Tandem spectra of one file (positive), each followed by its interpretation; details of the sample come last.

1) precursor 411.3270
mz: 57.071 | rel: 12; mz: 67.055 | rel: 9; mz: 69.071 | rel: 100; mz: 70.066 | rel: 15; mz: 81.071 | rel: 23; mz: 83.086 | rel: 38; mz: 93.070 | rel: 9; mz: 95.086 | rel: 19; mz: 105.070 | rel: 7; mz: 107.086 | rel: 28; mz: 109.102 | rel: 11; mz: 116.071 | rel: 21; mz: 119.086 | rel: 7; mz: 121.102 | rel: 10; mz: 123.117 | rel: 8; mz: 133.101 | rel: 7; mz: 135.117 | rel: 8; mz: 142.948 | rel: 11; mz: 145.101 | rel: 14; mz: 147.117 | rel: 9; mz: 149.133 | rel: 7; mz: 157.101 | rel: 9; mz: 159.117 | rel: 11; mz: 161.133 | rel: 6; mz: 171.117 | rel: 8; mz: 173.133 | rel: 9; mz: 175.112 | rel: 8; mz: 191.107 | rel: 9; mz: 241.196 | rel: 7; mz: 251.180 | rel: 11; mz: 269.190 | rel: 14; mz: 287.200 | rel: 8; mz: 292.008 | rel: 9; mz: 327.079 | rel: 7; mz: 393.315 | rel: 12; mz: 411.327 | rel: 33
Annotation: Low-mass fragments fit 173.133 C13H17+, 171.117 C13H15+, 161.133 C12H17+, 159.117 C12H15+, 157.101 C12H13+, 147.117 C11H15+, 145.101 C11H13+, 133.101 C10H13+, 123.117 C9H15+, 121.102 C9H13+, 119.086 C9H11+, 116.071 C5H10NO2+, 109.102 C8H13+, 107.086 C8H11+, 105.070 C8H9+, 95.086 C7H11+, 93.070 C7H9+, 83.086 C6H11+, 81.071 C6H9+, 70.066 C4H8N+, 69.071 C5H9+, 67.055 C5H7+, 57.071 C4H9+. No confident formula. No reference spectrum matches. Elutes at 6.0 min.

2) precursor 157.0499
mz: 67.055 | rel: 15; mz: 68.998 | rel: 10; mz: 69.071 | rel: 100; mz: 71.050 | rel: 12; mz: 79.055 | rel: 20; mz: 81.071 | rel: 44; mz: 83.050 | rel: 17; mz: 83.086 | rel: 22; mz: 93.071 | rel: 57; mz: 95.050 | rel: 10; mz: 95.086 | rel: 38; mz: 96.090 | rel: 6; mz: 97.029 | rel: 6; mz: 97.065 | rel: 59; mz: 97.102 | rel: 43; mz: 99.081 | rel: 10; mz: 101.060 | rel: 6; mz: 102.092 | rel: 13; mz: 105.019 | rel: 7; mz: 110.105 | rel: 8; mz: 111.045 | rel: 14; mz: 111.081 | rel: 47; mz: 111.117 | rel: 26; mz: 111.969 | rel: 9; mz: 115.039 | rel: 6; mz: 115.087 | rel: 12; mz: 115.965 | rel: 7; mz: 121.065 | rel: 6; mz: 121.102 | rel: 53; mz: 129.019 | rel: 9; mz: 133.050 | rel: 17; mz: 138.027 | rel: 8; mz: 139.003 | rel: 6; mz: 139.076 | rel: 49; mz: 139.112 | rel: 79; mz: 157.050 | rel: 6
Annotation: Low-mass fragments fit 115.039 C5H7O3+, 111.045 C6H7O2+, 105.019 C3H5O4+, 101.060 C5H9O2+, 97.065 C6H9O+, 97.029 C5H5O2+, 95.050 C6H7O+, 83.050 C5H7O+, 81.071 C6H9+, 79.055 C6H7+, 71.050 C4H7O+, 69.071 C5H9+, 67.055 C5H7+. No confident formula. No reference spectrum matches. Elutes at 6.0 min.

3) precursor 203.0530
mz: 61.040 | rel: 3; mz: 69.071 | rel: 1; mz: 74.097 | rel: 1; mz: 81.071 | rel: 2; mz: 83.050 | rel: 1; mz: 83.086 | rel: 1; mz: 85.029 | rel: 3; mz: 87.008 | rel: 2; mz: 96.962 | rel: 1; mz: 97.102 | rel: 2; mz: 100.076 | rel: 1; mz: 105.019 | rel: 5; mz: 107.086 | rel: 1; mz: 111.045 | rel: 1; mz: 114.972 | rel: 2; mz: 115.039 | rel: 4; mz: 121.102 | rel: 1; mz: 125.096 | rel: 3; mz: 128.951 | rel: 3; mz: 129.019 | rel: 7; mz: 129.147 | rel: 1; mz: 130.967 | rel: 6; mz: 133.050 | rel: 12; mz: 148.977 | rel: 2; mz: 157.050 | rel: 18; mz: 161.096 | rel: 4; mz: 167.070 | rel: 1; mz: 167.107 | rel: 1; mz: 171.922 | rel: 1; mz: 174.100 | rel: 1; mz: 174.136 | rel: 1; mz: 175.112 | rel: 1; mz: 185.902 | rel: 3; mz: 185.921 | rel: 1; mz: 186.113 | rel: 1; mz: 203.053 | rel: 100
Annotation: Low-mass fragments fit 105.019 C3H5O4+. No confident formula. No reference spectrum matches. Elutes at 6.1 min.

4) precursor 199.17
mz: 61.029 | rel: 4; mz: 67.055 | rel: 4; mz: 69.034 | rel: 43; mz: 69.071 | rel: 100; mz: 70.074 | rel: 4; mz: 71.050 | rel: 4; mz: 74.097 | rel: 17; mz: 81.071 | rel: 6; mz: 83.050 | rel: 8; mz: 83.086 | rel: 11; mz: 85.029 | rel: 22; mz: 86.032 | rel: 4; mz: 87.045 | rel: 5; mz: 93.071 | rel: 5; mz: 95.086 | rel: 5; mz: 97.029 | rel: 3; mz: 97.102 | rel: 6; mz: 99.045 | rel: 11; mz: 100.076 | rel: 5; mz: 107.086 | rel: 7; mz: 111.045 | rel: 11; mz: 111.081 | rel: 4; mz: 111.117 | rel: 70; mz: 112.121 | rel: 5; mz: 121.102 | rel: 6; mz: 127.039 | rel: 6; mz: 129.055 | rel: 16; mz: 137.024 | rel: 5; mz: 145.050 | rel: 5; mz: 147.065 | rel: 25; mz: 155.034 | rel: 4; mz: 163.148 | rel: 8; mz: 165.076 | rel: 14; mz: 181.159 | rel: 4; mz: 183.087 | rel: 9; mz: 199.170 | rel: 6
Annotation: Low-mass fragments fit 111.117 C8H15+, 99.045 C5H7O2+, 97.102 C7H13+, 95.086 C7H11+, 85.029 C4H5O2+, 83.086 C6H11+, 83.050 C5H7O+, 81.071 C6H9+, 69.071 C5H9+, 69.034 C4H5O+. No confident formula. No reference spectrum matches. Elutes at 6.1 min.

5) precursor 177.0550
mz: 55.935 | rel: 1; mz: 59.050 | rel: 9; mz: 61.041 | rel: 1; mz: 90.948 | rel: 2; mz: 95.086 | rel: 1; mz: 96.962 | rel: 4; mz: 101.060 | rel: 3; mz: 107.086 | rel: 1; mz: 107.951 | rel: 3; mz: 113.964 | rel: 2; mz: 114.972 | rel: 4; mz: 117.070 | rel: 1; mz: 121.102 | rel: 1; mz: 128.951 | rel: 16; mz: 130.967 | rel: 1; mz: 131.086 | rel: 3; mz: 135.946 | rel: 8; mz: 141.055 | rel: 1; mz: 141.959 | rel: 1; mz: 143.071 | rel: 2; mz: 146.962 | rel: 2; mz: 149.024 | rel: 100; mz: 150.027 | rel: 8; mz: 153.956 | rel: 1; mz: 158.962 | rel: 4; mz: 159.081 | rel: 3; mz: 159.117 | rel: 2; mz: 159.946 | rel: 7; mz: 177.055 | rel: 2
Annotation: Low-mass fragments fit 59.050 C3H7O+. No confident formula. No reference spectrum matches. Elutes at 6.1 min.

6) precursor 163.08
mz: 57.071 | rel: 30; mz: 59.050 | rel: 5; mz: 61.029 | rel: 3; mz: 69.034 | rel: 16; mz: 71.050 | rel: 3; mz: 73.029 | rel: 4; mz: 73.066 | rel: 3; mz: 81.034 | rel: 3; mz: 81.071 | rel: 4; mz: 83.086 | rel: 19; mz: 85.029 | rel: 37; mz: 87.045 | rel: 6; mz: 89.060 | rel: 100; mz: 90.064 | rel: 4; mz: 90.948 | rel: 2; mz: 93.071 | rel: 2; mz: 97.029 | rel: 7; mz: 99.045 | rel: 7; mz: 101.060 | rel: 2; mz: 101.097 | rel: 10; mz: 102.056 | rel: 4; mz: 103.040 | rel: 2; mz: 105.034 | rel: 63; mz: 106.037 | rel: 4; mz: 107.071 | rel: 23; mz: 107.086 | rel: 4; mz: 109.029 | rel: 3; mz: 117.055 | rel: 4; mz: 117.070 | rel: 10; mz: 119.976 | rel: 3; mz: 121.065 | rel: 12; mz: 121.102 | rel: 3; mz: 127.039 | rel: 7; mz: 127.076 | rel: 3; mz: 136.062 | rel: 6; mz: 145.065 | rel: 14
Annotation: Low-mass fragments fit 101.097 C6H13O+, 89.060 C4H9O2+, 87.045 C4H7O2+, 83.086 C6H11+, 57.071 C4H9+. Possible markers: 89.060 (polyethylene glycol unit). No confident formula. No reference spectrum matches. Elutes at 6.1 min.

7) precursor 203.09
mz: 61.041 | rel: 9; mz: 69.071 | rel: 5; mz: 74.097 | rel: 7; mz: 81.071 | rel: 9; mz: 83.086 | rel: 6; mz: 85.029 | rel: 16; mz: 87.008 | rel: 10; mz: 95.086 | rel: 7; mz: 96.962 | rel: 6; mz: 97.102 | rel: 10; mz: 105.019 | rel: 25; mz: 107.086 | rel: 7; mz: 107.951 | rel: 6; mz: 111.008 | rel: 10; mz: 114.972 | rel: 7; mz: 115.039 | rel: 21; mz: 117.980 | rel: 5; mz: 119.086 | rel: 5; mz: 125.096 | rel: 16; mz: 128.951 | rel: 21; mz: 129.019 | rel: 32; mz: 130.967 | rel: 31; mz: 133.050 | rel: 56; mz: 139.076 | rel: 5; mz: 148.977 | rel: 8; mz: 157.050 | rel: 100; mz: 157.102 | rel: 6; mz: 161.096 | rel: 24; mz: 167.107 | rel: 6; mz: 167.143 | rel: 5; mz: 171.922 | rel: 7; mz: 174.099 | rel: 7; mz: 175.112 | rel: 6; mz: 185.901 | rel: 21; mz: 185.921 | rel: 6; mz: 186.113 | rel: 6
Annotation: Low-mass fragments fit 157.102 C12H13+, 125.096 C8H13O+, 115.039 C5H7O3+, 105.019 C3H5O4+, 97.102 C7H13+, 95.086 C7H11+. No confident formula. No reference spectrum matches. Elutes at 6.2 min.

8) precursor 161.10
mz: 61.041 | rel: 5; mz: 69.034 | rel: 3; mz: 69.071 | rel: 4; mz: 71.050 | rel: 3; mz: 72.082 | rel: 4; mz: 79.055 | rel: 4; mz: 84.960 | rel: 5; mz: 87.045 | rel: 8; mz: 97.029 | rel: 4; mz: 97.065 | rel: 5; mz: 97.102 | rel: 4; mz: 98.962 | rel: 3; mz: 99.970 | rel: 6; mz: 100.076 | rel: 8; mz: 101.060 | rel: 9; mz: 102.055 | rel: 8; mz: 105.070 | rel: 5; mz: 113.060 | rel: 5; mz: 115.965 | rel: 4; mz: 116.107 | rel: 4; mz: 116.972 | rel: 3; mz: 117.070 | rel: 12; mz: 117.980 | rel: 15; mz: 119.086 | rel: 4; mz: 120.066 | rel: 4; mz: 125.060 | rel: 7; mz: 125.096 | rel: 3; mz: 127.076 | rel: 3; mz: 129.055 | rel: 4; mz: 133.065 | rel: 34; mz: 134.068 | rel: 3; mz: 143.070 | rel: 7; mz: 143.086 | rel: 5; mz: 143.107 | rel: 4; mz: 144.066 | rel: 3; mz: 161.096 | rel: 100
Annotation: Low-mass fragments fit 97.102 C7H13+, 71.050 C4H7O+, 69.071 C5H9+. No confident formula. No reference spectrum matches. Elutes at 6.2 min.

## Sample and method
Source: Aspergillus aculeatus
Acquired on: Q Exactive
Data set: FAC-MS A terreus
Accession: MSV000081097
